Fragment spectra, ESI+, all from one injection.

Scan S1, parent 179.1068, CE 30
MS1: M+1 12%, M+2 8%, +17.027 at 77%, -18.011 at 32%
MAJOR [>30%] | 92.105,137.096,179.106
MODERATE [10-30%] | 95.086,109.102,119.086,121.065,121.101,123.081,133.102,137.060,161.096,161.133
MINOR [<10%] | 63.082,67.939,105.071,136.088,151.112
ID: Ion C11H15O2+, likely [M+H]+ of C11H14O2; structure open. RT = 201 s.
Possible structures for C11H14O2 [M+H]+ (probability): 3-acetyl-2,4,4-trimethylcyclohexa-2,5-dien-1-one, CC(=O)C1=C(C)C(=O)C=CC1(C)C: 0.16; 2,6-dimethyl-6-(2-oxopropyl)cyclohexa-2,4-dien-1-one, CC(=O)CC1(C)C=CC=C(C)C1=O: 0.10; 5-acetyl-4,6,6-trimethylcyclohexa-2,4-dien-1-one, CC(=O)C1=C(C)C=CC(=O)C1(C)C: 0.07; not listed: 0.67
Fragment ions: 95.086 C7H11+ loss of C4H4O2; 105.071 C8H9+ loss of C3H6O2; 109.102 C8H13+ loss of C3H2O2; 119.086 C9H11+ loss of C2H4O2; 121.065 C8H9O+ loss of C3H6O; 121.101 C9H13+ loss of C2H2O2; 123.081 C8H11O+ loss of C3H4O; 133.102 C10H13+ loss of CH2O2; 136.088 C9H12O+•; 137.060 C8H9O2+ loss of C3H6; 137.096 C9H13O+ loss of C2H2O; 161.096 C11H13O+ loss of H2O; 179.106 precursor

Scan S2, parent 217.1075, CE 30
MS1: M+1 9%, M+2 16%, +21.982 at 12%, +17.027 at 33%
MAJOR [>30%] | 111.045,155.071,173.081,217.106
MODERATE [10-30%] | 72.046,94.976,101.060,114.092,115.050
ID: Small ions: 101.060 C5H9O2+. RT = 204 s

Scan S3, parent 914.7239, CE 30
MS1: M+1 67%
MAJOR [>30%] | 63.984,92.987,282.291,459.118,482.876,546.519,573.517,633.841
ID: The ion is C57H97NNaO6+. Another ion of the same compound would help confirm this. RT = 207 s

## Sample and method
Species: Homo sapiens
Acquired on: Thermo Q Exactive Orbitrap
Sample: strain: A375; method: positive ion mode, C18 reversed phase; extract: methanol; material: melanoma cells; chromatography: Reversed phase; Phenomenex Kinetex C18 (30 x 2.1mm,1.7 um)
Title: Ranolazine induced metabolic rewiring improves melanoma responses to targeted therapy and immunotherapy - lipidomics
